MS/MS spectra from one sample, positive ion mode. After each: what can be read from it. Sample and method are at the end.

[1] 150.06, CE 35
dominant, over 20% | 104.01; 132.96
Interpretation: Best ion formula, uncertain: C5H12NO2S+. This spectrum alone may not be enough to confirm it. Retention 487 s.

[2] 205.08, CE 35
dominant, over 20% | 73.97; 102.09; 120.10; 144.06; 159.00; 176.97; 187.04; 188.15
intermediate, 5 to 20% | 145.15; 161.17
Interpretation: Best ion formula, uncertain: C10H14NaO3+. This spectrum alone may not be enough to confirm it. Retention 488 s.

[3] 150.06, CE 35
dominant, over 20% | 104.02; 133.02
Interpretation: Best ion formula, uncertain: C5H12NO2S+. This spectrum alone may not be enough to confirm it. Retention 489 s.

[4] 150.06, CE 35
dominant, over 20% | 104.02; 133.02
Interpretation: Best ion formula, uncertain: C5H12NO2S+. This spectrum alone may not be enough to confirm it. Retention 491 s.

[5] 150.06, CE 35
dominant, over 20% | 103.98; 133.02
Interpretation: Best ion formula, uncertain: C5H12NO2S+. This spectrum alone may not be enough to confirm it. Retention 493 s.

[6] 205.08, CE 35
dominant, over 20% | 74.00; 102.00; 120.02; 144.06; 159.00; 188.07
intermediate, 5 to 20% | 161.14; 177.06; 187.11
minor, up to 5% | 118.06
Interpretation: Best ion formula, uncertain: C7H13N2O5+. This spectrum alone may not be enough to confirm it. Retention 493 s.

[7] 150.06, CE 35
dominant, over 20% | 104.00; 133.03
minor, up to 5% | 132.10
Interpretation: Best ion formula, uncertain: C5H12NO2S+. This spectrum alone may not be enough to confirm it. (p = 0.68). Retention 494 s.

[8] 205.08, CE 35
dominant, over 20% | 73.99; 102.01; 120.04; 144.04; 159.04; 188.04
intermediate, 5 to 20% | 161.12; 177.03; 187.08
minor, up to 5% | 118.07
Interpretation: Best ion formula, uncertain: C7H13N2O5+. This spectrum alone may not be enough to confirm it. Retention 495 s.

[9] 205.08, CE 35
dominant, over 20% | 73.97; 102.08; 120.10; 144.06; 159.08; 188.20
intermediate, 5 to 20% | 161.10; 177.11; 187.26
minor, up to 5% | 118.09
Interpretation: Best ion formula, uncertain: C7H13N2O5+. This spectrum alone may not be enough to confirm it. Retention 496 s.

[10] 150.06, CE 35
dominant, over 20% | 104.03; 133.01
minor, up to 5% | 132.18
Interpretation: Best ion formula, uncertain: C5H12NO2S+. This spectrum alone may not be enough to confirm it. Retention 496 s.

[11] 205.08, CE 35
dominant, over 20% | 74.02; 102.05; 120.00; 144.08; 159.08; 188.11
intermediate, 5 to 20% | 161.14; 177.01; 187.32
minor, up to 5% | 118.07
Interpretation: Best ion formula, uncertain: C7H13N2O5+. This spectrum alone may not be enough to confirm it. Retention 498 s.

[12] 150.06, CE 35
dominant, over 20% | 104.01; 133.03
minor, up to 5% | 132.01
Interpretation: Best ion formula, uncertain: C5H12NO2S+. This spectrum alone may not be enough to confirm it. (p = 0.59). Retention 498 s.

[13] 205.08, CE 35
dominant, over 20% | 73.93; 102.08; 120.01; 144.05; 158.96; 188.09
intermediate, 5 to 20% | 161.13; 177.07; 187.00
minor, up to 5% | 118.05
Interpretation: Best ion formula, uncertain: C7H13N2O5+. This spectrum alone may not be enough to confirm it. Retention 499 s.

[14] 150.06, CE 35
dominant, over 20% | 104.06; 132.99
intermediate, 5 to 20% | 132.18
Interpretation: Best ion formula, uncertain: C5H12NO2S+. This spectrum alone may not be enough to confirm it. Retention 500 s.

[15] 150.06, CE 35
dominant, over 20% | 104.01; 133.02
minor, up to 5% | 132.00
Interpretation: Best ion formula, uncertain: C5H12NO2S+. This spectrum alone may not be enough to confirm it. Retention 503 s.

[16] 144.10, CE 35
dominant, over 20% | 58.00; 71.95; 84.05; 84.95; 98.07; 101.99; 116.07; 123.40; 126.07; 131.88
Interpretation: Best ion formula, uncertain: C7H14NO2+. This spectrum alone may not be enough to confirm it. Retention 504 s.

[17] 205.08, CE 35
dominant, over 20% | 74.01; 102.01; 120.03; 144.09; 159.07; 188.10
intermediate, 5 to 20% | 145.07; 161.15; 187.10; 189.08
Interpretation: Best ion formula, uncertain: C10H14NaO3+. This spectrum alone may not be enough to confirm it. Retention 505 s.

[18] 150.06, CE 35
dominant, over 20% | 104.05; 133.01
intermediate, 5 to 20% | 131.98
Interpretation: Best ion formula, uncertain: C5H12NO2S+. This spectrum alone may not be enough to confirm it. Retention 505 s.

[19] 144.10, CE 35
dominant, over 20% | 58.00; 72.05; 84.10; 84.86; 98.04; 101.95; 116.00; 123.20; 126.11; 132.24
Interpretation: Best ion formula, uncertain: C7H14NO2+. This spectrum alone may not be enough to confirm it. Retention 506 s.

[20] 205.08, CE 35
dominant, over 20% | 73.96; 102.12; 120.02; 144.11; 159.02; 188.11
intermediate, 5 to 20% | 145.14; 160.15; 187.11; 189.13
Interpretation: Best ion formula, uncertain: C7H13N2O5+. This spectrum alone may not be enough to confirm it. Retention 506 s.

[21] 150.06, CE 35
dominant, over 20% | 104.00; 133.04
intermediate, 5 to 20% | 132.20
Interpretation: Best ion formula, uncertain: C5H12NO2S+. This spectrum alone may not be enough to confirm it. Retention 507 s.

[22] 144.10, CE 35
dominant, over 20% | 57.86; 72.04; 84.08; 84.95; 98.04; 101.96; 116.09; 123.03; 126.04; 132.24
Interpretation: Best ion formula, uncertain: C7H14NO2+. This spectrum alone may not be enough to confirm it. Retention 507 s.

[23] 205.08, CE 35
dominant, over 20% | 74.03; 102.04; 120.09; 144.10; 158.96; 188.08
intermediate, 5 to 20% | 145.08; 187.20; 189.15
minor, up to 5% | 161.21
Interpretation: Best ion formula, uncertain: C7H13N2O5+. This spectrum alone may not be enough to confirm it. (p = 0.76). Retention 508 s.
Candidates for C7H12N2O5 [M+H]+, with the chance of each: NC(CCC(=O)O)C(=O)NCC(=O)O (38%) | glycyl-glutamate, NCC(=O)NC(CCC(=O)O)C(=O)O (6%) | something else (56%)

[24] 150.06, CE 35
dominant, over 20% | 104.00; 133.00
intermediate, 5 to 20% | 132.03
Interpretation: Best ion formula, uncertain: C5H12NO2S+. This spectrum alone may not be enough to confirm it. Retention 509 s.

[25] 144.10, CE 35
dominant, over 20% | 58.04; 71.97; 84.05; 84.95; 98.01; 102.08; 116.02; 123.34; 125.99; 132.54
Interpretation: Best ion formula, uncertain: C7H14NO2+. This spectrum alone may not be enough to confirm it. Retention 509 s.

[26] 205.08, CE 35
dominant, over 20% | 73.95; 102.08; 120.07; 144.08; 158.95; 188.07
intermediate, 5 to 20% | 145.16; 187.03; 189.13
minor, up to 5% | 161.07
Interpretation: Best ion formula, uncertain: C7H13N2O5+. This spectrum alone may not be enough to confirm it. Retention 510 s.

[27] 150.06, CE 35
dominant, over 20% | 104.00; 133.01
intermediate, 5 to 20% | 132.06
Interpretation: Best ion formula, uncertain: C5H12NO2S+. This spectrum alone may not be enough to confirm it. Retention 510 s.

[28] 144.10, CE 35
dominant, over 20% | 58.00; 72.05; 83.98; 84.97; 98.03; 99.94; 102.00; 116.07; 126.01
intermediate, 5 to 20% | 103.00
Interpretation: Best ion formula, uncertain: C7H14NO2+. This spectrum alone may not be enough to confirm it. Retention 511 s.

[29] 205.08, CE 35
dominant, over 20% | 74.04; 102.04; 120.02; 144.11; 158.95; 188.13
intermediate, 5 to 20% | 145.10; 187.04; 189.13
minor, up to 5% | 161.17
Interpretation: Best ion formula, uncertain: C7H13N2O5+. This spectrum alone may not be enough to confirm it. Retention 512 s.

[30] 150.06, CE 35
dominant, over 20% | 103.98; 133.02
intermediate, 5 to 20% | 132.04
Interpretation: Best ion formula, uncertain: C5H12NO2S+. This spectrum alone may not be enough to confirm it. Retention 512 s.

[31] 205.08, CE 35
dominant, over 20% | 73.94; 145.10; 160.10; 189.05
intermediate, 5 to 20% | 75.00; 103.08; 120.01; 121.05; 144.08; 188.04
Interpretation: Best ion formula, uncertain: C7H13N2O5+. This spectrum alone may not be enough to confirm it. Retention 513 s.

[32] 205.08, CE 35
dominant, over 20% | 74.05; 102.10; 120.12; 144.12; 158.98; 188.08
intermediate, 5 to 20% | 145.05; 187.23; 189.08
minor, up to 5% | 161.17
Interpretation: Best ion formula, uncertain: C7H13N2O5+. This spectrum alone may not be enough to confirm it. Retention 514 s.

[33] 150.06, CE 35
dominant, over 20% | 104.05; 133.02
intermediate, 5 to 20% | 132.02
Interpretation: Best ion formula, uncertain: C5H12NO2S+. This spectrum alone may not be enough to confirm it. Retention 514 s.

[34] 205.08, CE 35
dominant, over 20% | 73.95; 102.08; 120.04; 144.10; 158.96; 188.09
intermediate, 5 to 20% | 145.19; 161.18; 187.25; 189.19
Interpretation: Best ion formula, uncertain: C7H13N2O5+. This spectrum alone may not be enough to confirm it. Retention 516 s.

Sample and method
Listed for the study as a whole: Medicago truncatula, blank sample
Instrument: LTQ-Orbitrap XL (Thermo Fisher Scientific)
Run details: organism: Medicago truncatula; cultivar: Jemalong A17; treatment: 18O-labeled
Dataset: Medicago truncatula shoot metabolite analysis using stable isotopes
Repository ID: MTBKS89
